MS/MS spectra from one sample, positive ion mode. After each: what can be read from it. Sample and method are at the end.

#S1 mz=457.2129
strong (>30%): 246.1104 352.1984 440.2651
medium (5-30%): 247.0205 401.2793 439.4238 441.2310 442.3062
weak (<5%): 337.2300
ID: Ion formula probably C29H25N6+. A better scan would help confirm this. Elutes at 33.6 min.

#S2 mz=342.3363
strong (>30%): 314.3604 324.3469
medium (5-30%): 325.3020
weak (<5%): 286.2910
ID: The ion is C21H44NO2+. A better scan would help confirm this. Much of the strong signal is not assigned to this ion. Elutes at 34.4 min.

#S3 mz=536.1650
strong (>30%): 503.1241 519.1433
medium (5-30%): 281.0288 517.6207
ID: Reads as siloxane background ion. A better scan would help confirm this. Elutes at 34.6 min.

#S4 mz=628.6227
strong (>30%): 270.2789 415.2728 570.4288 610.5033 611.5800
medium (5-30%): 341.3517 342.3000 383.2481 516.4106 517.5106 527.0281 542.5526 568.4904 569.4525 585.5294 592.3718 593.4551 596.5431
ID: Ion formula probably C39H82NO4+. A better scan would help confirm this. Elutes at 33.6 min.

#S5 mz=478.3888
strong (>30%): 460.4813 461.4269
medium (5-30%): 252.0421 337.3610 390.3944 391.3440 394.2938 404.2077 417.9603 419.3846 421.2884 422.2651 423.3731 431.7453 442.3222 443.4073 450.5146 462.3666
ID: Ion formula probably C29H52NO4+. A better scan would help confirm this. Elutes at 34.6 min.

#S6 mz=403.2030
strong (>30%): 291.0770 [C15H16O4P+ loss of C8H16] 347.1397 [C19H24O4P+ loss of C4H8] 403.2021 [C23H32O4P+ precursor]
medium (5-30%): 197.0354 [C9H10O3P+]
ID: Ion formula probably C23H32O4P+. Elutes at 34.2 min.
Ranked candidates for C23H31O4P [M+H]+: Cc1cc2c(c(C(C)(C)C)c1)OP(=O)(O)Oc1c(cc(C)cc1C(C)(C)C)C2: 0.16; none of these: 0.84

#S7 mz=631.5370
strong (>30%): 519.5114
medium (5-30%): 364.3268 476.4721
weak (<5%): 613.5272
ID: Reads as inorganic or metal-containing ion. A better scan would help confirm this. Elutes at 33.8 min.

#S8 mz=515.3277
strong (>30%): 403.2022 [C23H32O4P+ loss of C8H16] 459.2640 [C27H40O4P+ loss of C4H8]
medium (5-30%): 227.1997 347.1398 [C19H24O4P+ loss of C12H24] 515.3265 [C31H48O4P+ precursor]
ID: Likely formula C31H47O4P ([M+H]+, ion C31H48O4P+). Elutes at 34.0 min.

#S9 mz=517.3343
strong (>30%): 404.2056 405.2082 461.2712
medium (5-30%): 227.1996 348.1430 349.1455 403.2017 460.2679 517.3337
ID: Neutral losses: C4H8 to 461.2712. Ranked ion formulas (unconfirmed): C27H49O9+ (82% of fragment height). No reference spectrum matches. Elutes at 34.3 min.

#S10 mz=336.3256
strong (>30%): 301.2880 [C22H37+ loss of H2O + NH3] 319.2987 [C22H39O+ loss of NH3] 336.3259 [C22H42NO+ precursor]
medium (5-30%): 95.0854 [C7H11+] 97.1010 [C7H13+] 98.0963 [C6H12N+] 109.1009 [C8H13+] 111.1166 [C8H15+] 114.0911 [C6H12NO+] 121.1008 [C9H13+] 123.1165 [C9H15+] 128.1067 [C7H14NO+] 135.1164 [C10H15+] 137.1320 [C10H17+ loss of C12H25NO] 142.1222 [C8H16NO+ loss of C14H26] 149.1320 [C11H17+ loss of C11H25NO] 156.1377 [C9H18NO+ loss of C13H24] 161.1320 [C12H17+ loss of C10H25NO]
ID: Tentatively the lipid FA 22:2 amide (C22H41NO, [M+H]+). Elutes at 34.3 min.

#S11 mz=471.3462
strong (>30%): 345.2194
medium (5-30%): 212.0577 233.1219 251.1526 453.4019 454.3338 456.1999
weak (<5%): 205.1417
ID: Ion formula probably C30H47O4+. A better scan would help confirm this. Much of the strong signal is not assigned to this ion. Elutes at 33.8 min.

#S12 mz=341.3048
strong (>30%): 341.3039 [C21H41O3+ precursor]
medium (5-30%): 95.0854 [C7H11+] 97.1010 [C7H13+] 109.1009 [C8H13+] 285.2780 [C18H37O2+ loss of C3H4O]
weak (<5%): 103.0752 [C5H11O2+] 111.1166 [C8H15+] 117.0908 [C6H13O2+] 123.1166 [C9H15+] 125.1321 [C9H17+] 137.1321 [C10H17+] 151.1475 [C11H19+ loss of C10H22O3] 215.2000 [C13H27O2+ loss of C8H14O] 249.2568 [C18H33+ loss of C3H8O3] 267.2675 [C18H35O+ loss of C3H6O2]
ID: Likely the lipid MG 18:0 (C21H42O4, [M+H-H2O]+). Elutes at 33.3 min.

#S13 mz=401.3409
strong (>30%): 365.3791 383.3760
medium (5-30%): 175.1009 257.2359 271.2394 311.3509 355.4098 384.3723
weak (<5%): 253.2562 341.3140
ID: Ion formula probably C27H45O2+. Much of the strong signal is not assigned to this ion. Elutes at 33.3 min.

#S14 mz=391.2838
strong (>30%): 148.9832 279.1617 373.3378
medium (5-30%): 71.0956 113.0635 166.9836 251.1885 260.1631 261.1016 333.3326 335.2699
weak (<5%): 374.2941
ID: Ion formula probably C24H39O4+. Much of the strong signal is not assigned to this ion. Elutes at 32.9 min.

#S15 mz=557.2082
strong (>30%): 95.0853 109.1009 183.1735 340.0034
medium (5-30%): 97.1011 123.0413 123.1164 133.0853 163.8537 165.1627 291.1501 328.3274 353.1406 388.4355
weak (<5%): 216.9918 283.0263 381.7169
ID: Fragments with one fitting formula: 165.1627 C12H21+, 123.1164 C9H15+, 109.1009 C8H13+, 97.1011 C7H13+, 95.0853 C7H11+. No confident formula. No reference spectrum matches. Elutes at 34.2 min.

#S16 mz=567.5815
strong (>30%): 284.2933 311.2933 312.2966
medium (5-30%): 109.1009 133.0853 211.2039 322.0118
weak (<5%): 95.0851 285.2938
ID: The ion is C36H75N2O2+. A better scan would help confirm this. Much of the strong signal is not assigned to this ion. Elutes at 32.7 min.

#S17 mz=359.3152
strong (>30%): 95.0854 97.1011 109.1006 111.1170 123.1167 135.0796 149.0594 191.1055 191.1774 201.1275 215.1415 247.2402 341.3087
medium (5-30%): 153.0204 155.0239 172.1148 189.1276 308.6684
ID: The ion is C21H43O4+. Elutes at 32.8 min.

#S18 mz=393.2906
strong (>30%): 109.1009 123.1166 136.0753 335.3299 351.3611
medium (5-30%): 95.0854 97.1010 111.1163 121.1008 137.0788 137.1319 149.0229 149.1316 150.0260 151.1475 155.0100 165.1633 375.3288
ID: Fragments with one fitting formula: 165.1633 C12H21+, 151.1475 C11H19+, 149.1316 C11H17+, 137.1319 C10H17+, 123.1166 C9H15+, 121.1008 C9H13+, 111.1163 C8H15+, 109.1009 C8H13+, 97.1010 C7H13+, 95.0854 C7H11+. No confident formula. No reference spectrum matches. Elutes at 34.6 min.

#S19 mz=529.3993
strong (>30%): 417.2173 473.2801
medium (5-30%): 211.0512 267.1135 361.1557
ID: The ion is C32H53N2O4+. Another ion of the same compound would help confirm this. Much of the strong signal is not assigned to this ion. Elutes at 34.2 min.

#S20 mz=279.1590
strong (>30%): 149.0228 [C8H5O3+ loss of C8H18O]
ID: Tentatively Dibutyl phthalate, CCCCOC(=O)c1ccccc1C(=O)OCCCC or a related isomer (C16H22O4, [M+H]+). Elutes at 33.4 min.
Ranked candidates for C16H22O4 [M+H]+: Dibutyl phthalate, CCCCOC(=O)c1ccccc1C(=O)OCCCC: 0.52; Diisobutyl phthalate, CC(C)COC(=O)c1ccccc1C(=O)OCC(C)C: 0.07; MEHP, CCCCC(CC)COC(=O)c1ccccc1C(=O)O: 0.05; none of these: 0.36

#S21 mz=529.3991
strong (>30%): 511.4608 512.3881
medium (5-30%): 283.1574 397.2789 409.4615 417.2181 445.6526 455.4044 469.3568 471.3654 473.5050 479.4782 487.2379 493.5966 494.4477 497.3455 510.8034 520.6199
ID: Ion formula probably C32H53N2O4+. Elutes at 33.1 min.

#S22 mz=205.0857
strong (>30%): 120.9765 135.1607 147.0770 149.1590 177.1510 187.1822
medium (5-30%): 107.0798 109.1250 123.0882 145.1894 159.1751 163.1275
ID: The ion is C12H13O3+. A better scan would help confirm this. Much of the strong signal is not assigned to this ion. Elutes at 34.1 min.

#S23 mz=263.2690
strong (>30%): 132.1378 [C7H18NO+ loss of C7H17NO]
ID: Ion formula probably C14H35N2O2+. Elutes at 33.8 min.

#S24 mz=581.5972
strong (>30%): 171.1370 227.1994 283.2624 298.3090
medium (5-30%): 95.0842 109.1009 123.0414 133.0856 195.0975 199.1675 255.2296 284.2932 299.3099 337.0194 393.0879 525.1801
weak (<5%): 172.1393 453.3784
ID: Fragments with one fitting formula: 109.1009 C8H13+. Ranked ion formulas (unconfirmed): C37H77N2O2+ (62% of fragment height). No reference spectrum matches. Elutes at 33.0 min.

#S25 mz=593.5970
strong (>30%): 284.2934 [C18H38NO+] 575.5237
medium (5-30%): 310.3027 481.4509 510.5026 519.4818 533.4661 576.4730 585.3427
weak (<5%): 459.4002 509.5370 [C33H69N2O+ loss of C5H8O] 535.4048
ID: Ion formula probably C38H77N2O2+. Elutes at 32.7 min.
Ranked candidates for C38H76N2O2 [M+H]+: CCCCCCCCCCCCCCCCCC(=O)NCCNC(=O)CCCCCCCCCCCCCCCCC: 0.21; none of these: 0.79

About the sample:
Organism or sample type: Homo sapiens
Mass spectrometer: LTQ Orbitrap Velos
Sample metadata: method: lipidomics LC-MS/MS, HSST3 column, positive mode; material: primary lung fibroblasts; treatment: mock infection (control); time: 0 h
Dataset: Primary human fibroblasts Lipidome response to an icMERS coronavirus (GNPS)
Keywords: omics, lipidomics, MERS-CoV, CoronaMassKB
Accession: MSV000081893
